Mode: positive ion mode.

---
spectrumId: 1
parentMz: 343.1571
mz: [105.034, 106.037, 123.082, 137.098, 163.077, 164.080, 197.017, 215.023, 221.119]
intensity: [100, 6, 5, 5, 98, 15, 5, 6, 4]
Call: Tentatively Di(propylene glycol) dibenzoate, CC(COCC(C)OC(=O)c1ccccc1)OC(=O)c1ccccc1 (C20H22O5, [M+H]+). (p = 0.59). Retention time: 4.1 min.
Structure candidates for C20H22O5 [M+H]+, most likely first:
Di(propylene glycol) dibenzoate, CC(COCC(C)OC(=O)c1ccccc1)OC(=O)c1ccccc1: 59%
2-(2-benzoyloxypropoxy)propyl benzoate, CC(COC(=O)c1ccccc1)OCC(C)OC(=O)c1ccccc1: 11%
3-(3-benzoyloxypropoxy)propyl benzoate, O=C(OCCCOCCCOC(=O)c1ccccc1)c1ccccc1: 10%
2-(1-benzoyloxypropan-2-yloxy)propyl benzoate, CC(COC(=O)c1ccccc1)OC(C)COC(=O)c1ccccc1: 9%
other: 11%
Assigned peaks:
221.119 = C13H17O3+
163.077 = C10H11O2+
137.098 = C9H13O+
123.082 = C8H11O+
105.034 = C7H5O+

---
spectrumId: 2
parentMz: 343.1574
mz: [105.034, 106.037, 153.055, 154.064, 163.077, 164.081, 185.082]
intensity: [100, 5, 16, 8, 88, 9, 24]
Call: Likely Di(propylene glycol) dibenzoate, CC(COCC(C)OC(=O)c1ccccc1)OC(=O)c1ccccc1 or a close isomer (C20H22O5, [M+H]+). (p = 0.74). Retention time: 2.3 min.
Structure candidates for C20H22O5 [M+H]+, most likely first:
Di(propylene glycol) dibenzoate, CC(COCC(C)OC(=O)c1ccccc1)OC(=O)c1ccccc1: 41%
2-(2-benzoyloxypropoxy)propyl benzoate, CC(COC(=O)c1ccccc1)OCC(C)OC(=O)c1ccccc1: 19%
3-(3-benzoyloxypropoxy)propyl benzoate, O=C(OCCCOCCCOC(=O)c1ccccc1)c1ccccc1: 9%
2-(1-benzoyloxypropan-2-yloxy)propyl benzoate, CC(COC(=O)c1ccccc1)OC(C)COC(=O)c1ccccc1: 7%
other: 24%
Assigned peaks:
185.082 = C9H13O4+
163.077 = C10H11O2+
153.055 = C8H9O3+
105.034 = C7H5O+

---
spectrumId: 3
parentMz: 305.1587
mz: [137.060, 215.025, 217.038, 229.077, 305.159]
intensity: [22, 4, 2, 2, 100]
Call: [M+Na]+ of C12H26O7, probably Hexaethylene glycol, OCCOCCOCCOCCOCCOCCO. This ion alone may not settle the call. (p = 0.79). Retention time: 2.0 min.
Assigned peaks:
305.159 = C12H26NaO7+ (precursor)
137.060 = C8H9O2+

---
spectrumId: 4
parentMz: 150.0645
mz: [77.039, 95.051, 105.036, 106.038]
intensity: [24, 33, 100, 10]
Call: Tentative composition C7H8N3O+. A better scan would help confirm this. Much of the strong signal is not assigned to this ion. Retention time: 3.3 min.

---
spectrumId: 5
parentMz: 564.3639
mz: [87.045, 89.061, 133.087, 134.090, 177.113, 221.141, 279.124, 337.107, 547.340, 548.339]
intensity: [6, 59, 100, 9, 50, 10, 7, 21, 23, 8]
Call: [M+NH4]+ of C24H50O13; a weak lead is dodecaethylene glycol, OCCOCCOCCOCCOCCOCCOCCOCCOCCOCCOCCOCCO or something close to it. A better scan would help confirm this. (p = 0.62). Retention time: 3.3 min.
Structure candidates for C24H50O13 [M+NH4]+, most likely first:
dodecaethylene glycol, OCCOCCOCCOCCOCCOCCOCCOCCOCCOCCOCCOCCO: 42%
other: 58%
Assigned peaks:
547.340 = C24H51O13+
279.124 = C15H19O5+
177.113 = C8H17O4+
133.087 = C6H13O3+
89.061 = C4H9O2+
87.045 = C4H7O2+

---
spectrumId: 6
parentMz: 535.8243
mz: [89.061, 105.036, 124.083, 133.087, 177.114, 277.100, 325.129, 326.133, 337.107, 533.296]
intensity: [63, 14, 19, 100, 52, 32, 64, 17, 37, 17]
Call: Fragments with one fitting formula: 89.061 C4H9O2+. Possible markers: 89.061 (polyethylene glycol unit). Retention time: 4.0 min.

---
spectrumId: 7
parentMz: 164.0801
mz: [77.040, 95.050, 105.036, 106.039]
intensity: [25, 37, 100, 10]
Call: Tentative composition C10H11O2+. What was isolated is the M+1 isotope of that ion. Retention time: 4.4 min.

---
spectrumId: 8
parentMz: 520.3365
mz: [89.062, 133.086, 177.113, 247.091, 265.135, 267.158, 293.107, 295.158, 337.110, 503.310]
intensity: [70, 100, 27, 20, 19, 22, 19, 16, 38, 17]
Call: [M+NH4]+ of C22H46O12, probably undecaethylene glycol, OCCOCCOCCOCCOCCOCCOCCOCCOCCOCCOCCO. (p = 0.76). Retention time: 3.2 min.
Structure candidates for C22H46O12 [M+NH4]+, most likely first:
undecaethylene glycol, OCCOCCOCCOCCOCCOCCOCCOCCOCCOCCOCCO: 76%
other: 24%
Assigned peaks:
503.310 = C22H47O12+
267.158 = C15H23O4+
177.113 = C8H17O4+
133.086 = C6H13O3+
89.062 = C4H9O2+

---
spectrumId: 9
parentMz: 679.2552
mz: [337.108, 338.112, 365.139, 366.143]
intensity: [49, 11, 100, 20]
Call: Candidate ion formulas, none certain: C40H39O10+, score 0.16. Retention time: 2.8 min.

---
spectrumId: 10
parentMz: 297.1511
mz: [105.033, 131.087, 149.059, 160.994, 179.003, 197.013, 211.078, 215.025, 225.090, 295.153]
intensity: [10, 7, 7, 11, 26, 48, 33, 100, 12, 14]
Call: Ion formula C19H21O3+; adduct and structure open. A better scan would help confirm this. Much of the strong signal is not assigned to this ion. Retention time: 3.9 min.

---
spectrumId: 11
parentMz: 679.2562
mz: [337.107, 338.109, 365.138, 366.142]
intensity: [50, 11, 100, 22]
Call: Candidate ion formulas, none certain: C33H43O15+, score 0.23; C40H39O10+, score 0.10; C28H43N2O17+, score 0.09. Retention time: 1.8 min.

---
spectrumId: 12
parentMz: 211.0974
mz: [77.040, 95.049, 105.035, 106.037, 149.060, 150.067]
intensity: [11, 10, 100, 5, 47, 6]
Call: [M+H]+ of C11H14O4, probably 2-(2-Hydroxyethoxy)ethyl benzoate, O=C(OCCOCCO)c1ccccc1. (p = 0.75). Retention time: 1.9 min.
Structure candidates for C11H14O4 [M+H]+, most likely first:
2-(2-Hydroxyethoxy)ethyl benzoate, O=C(OCCOCCO)c1ccccc1: 75%
other: 25%
Assigned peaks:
149.060 = C9H9O2+
105.035 = C7H5O+ benzoyl
95.049 = C6H7O+
77.040 = C6H5+ phenyl

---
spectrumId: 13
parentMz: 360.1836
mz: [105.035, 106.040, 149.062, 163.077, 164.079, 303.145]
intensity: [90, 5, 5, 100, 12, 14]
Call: Tentatively Di(propylene glycol) dibenzoate, CC(COCC(C)OC(=O)c1ccccc1)OC(=O)c1ccccc1 (C20H22O5, [M+NH4]+). (p = 0.63). Retention time: 2.7 min.
Structure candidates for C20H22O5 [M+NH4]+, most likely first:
Di(propylene glycol) dibenzoate, CC(COCC(C)OC(=O)c1ccccc1)OC(=O)c1ccccc1: 63%
2-(2-benzoyloxypropoxy)propyl benzoate, CC(COC(=O)c1ccccc1)OCC(C)OC(=O)c1ccccc1: 14%
2-(1-benzoyloxypropan-2-yloxy)propyl benzoate, CC(COC(=O)c1ccccc1)OC(C)COC(=O)c1ccccc1: 6%
3-(3-benzoyloxypropoxy)propyl benzoate, O=C(OCCCOCCCOC(=O)c1ccccc1)c1ccccc1: 4%
other: 13%
Assigned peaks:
163.077 = C10H11O2+
105.035 = C7H5O+

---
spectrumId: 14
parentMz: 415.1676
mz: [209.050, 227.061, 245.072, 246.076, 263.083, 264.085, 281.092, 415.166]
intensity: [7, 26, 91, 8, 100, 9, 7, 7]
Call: Candidate ion formulas, none certain: C22H27N2O4S+, score 0.25. Retention time: 3.5 min.

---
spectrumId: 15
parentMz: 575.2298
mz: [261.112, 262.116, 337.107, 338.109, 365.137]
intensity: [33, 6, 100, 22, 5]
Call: Tentative composition C31H36NaO9+. (p = 0.60). Retention time: 4.5 min.

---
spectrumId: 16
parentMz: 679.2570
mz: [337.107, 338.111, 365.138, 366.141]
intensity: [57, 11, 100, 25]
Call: Candidate ion formulas, none certain: C31H44NaO15+, score 0.09. Retention time: 2.3 min.

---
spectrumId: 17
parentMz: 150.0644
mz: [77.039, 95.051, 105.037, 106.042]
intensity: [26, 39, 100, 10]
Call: Tentative composition C7H8N3O+. A better scan would help confirm this. Much of the strong signal is not assigned to this ion. Retention time: 2.8 min.

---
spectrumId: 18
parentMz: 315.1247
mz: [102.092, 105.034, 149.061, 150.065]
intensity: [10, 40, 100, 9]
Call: Likely Diethylene glycol dibenzoate, O=C(OCCOCCOC(=O)c1ccccc1)c1ccccc1 or a close isomer (C18H18O5, [M+H]+). (p = 0.89). Retention time: 2.4 min.
Structure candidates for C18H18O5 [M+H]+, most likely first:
Diethylene glycol dibenzoate, O=C(OCCOCCOC(=O)c1ccccc1)c1ccccc1: 48%
other: 52%
Assigned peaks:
149.061 = C9H9O2+
105.034 = C7H5O+

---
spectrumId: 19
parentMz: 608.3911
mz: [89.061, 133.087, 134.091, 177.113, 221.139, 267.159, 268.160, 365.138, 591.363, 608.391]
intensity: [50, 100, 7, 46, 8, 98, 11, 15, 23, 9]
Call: [M+NH4]+ of C26H54O14, probably HO-PEG13-OH, OCCOCCOCCOCCOCCOCCOCCOCCOCCOCCOCCOCCOCCO. (p = 0.72). Retention time: 3.4 min.
Structure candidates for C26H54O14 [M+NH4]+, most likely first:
HO-PEG13-OH, OCCOCCOCCOCCOCCOCCOCCOCCOCCOCCOCCOCCOCCO: 72%
other: 28%
Assigned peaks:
608.391 = C26H58NO14+ (precursor)
591.363 = C26H55O14+
267.159 = C15H23O4+
221.139 = C10H21O5+
177.113 = C8H17O4+
133.087 = C6H13O3+
89.061 = C4H9O2+

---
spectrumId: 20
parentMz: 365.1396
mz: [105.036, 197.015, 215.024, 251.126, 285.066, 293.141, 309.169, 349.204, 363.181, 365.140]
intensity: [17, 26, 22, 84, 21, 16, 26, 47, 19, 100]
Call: Tentative composition C20H22NaO5+. A better scan would help confirm this. Retention time: 3.8 min.

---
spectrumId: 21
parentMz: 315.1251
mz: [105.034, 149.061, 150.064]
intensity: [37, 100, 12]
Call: Likely Diethylene glycol dibenzoate, O=C(OCCOCCOC(=O)c1ccccc1)c1ccccc1 or a close isomer (C18H18O5, [M+H]+). (p = 0.89). Retention time: 2.7 min.
Structure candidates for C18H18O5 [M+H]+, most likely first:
Diethylene glycol dibenzoate, O=C(OCCOCCOC(=O)c1ccccc1)c1ccccc1: 48%
other: 52%
Assigned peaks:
149.061 = C9H9O2+
105.034 = C7H5O+

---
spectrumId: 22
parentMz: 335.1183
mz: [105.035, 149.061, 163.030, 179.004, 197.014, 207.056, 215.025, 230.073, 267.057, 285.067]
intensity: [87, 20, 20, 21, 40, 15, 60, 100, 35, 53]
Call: Precursor loses C5H8 to 267.057. Candidate ion formulas, none certain: C15H19N4O3S+, score 0.43. Retention time: 3.7 min.

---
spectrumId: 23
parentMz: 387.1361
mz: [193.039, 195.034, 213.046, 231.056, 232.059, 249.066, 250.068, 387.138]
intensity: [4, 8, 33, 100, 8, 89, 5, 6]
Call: Reads as metal adduct ion. (p = 0.60). Retention time: 3.0 min.

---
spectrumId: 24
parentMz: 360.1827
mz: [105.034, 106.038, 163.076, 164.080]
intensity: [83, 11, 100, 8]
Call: Tentatively Di(propylene glycol) dibenzoate, CC(COCC(C)OC(=O)c1ccccc1)OC(=O)c1ccccc1 (C20H22O5, [M+NH4]+). (p = 0.63). Retention time: 1.7 min.
Structure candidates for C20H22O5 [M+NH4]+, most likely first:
Di(propylene glycol) dibenzoate, CC(COCC(C)OC(=O)c1ccccc1)OC(=O)c1ccccc1: 63%
2-(2-benzoyloxypropoxy)propyl benzoate, CC(COC(=O)c1ccccc1)OCC(C)OC(=O)c1ccccc1: 14%
2-(1-benzoyloxypropan-2-yloxy)propyl benzoate, CC(COC(=O)c1ccccc1)OC(C)COC(=O)c1ccccc1: 6%
3-(3-benzoyloxypropoxy)propyl benzoate, O=C(OCCCOCCCOC(=O)c1ccccc1)c1ccccc1: 4%
other: 13%
Assigned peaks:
163.076 = C10H11O2+
105.034 = C7H5O+

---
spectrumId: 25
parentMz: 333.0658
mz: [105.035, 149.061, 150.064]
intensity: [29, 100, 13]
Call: Tentatively Sulfadimethoxine, COc1cc(NS(=O)(=O)c2ccc(N)cc2)nc(OC)n1 (C12H14N4O4S, [M+Na]+). This ion alone may not settle the call. (p = 0.64). Retention time: 3.9 min.
Assigned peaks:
149.061 = C9H9O2+
105.035 = C7H5O+

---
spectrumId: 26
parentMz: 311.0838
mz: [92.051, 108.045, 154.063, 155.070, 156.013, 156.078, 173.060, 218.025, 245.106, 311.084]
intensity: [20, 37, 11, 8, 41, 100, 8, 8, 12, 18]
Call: [M+H]+ of C12H14N4O4S; a weak lead is Sulfadimethoxine, COc1cc(NS(=O)(=O)c2ccc(N)cc2)nc(OC)n1 or something close to it. A better scan would help confirm this. (p = 0.67). Retention time: 3.9 min.
Structure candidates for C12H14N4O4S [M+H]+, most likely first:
Sulfadimethoxine, COc1cc(NS(=O)(=O)c2ccc(N)cc2)nc(OC)n1: 24%
Sulfadoxine, COc1ncnc(NS(=O)(=O)c2ccc(N)cc2)c1OC: 7%
sulphamoprine, COc1cc(OC)nc(NS(=O)(=O)c2ccc(N)cc2)n1: 3%
other: 66%
Assigned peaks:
311.084 = C12H15N4O4S+ (precursor)
245.106 = C12H13N4O2+
156.013 = C6H6NO2S+
155.070 = C8H11O3+
108.045 = C6H6NO+
92.051 = C6H6N+

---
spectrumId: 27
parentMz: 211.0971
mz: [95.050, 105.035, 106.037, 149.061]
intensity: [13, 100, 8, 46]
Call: [M+H]+ of C11H14O4, probably 2-(2-Hydroxyethoxy)ethyl benzoate, O=C(OCCOCCO)c1ccccc1. (p = 0.75). Retention time: 1.8 min.
Structure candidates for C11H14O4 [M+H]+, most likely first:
2-(2-Hydroxyethoxy)ethyl benzoate, O=C(OCCOCCO)c1ccccc1: 75%
other: 25%
Assigned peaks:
149.061 = C9H9O2+
105.035 = C7H5O+ benzoyl
95.050 = C6H7O+

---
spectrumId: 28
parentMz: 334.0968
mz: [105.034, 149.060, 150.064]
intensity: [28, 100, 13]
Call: No confident match or formula. Retention time: 2.1 min.

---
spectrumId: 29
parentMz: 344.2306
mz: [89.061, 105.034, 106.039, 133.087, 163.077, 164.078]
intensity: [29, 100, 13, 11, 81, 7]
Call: [M+NH4]+ of C14H30O8, probably heptaethylene glycol, OCCOCCOCCOCCOCCOCCOCCO. (p = 0.87). Retention time: 2.6 min.
Structure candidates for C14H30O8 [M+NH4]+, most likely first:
heptaethylene glycol, OCCOCCOCCOCCOCCOCCOCCO: 87%
other: 13%
Assigned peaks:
163.077 = C10H11O2+
133.087 = C6H13O3+
105.034 = C7H5O+
89.061 = C4H9O2+

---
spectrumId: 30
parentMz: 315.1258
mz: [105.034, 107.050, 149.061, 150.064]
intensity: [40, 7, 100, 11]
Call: Likely Diethylene glycol dibenzoate, O=C(OCCOCCOC(=O)c1ccccc1)c1ccccc1 or a close isomer (C18H18O5, [M+H]+). (p = 0.89). Retention time: 4.0 min.
Structure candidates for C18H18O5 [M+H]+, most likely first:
Diethylene glycol dibenzoate, O=C(OCCOCCOC(=O)c1ccccc1)c1ccccc1: 48%
other: 52%
Assigned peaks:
149.061 = C9H9O2+
107.050 = C7H7O+
105.034 = C7H5O+

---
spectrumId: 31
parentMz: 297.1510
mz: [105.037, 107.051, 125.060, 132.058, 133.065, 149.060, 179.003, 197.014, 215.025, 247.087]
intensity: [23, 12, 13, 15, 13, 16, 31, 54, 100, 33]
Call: Ion formula C19H21O3+; adduct and structure open. A better scan would help confirm this. Much of the strong signal is not assigned to this ion. Retention time: 3.8 min.

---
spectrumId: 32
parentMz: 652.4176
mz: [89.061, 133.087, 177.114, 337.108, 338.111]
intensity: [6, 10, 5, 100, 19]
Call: Tentative composition C28H62NO15+. Retention time: 3.5 min.

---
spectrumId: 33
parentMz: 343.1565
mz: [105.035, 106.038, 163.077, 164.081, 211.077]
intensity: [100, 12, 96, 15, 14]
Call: Tentatively Di(propylene glycol) dibenzoate, CC(COCC(C)OC(=O)c1ccccc1)OC(=O)c1ccccc1 (C20H22O5, [M+H]+). (p = 0.60). Retention time: 2.8 min.
Structure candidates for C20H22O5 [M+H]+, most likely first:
Di(propylene glycol) dibenzoate, CC(COCC(C)OC(=O)c1ccccc1)OC(=O)c1ccccc1: 60%
2-(2-benzoyloxypropoxy)propyl benzoate, CC(COC(=O)c1ccccc1)OCC(C)OC(=O)c1ccccc1: 11%
3-(3-benzoyloxypropoxy)propyl benzoate, O=C(OCCCOCCCOC(=O)c1ccccc1)c1ccccc1: 10%
2-(1-benzoyloxypropan-2-yloxy)propyl benzoate, CC(COC(=O)c1ccccc1)OC(C)COC(=O)c1ccccc1: 9%
other: 10%
Assigned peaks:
211.077 = C14H11O2+
163.077 = C10H11O2+
105.035 = C7H5O+

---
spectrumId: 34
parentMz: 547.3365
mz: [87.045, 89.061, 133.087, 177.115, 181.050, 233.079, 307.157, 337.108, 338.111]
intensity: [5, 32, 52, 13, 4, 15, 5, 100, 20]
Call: Ion formula C24H51O13+; adduct and structure open. Much of the strong signal is not assigned to this ion. Retention time: 3.3 min.

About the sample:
Organism: Homo sapiens
Acquired on: maXis
Preparation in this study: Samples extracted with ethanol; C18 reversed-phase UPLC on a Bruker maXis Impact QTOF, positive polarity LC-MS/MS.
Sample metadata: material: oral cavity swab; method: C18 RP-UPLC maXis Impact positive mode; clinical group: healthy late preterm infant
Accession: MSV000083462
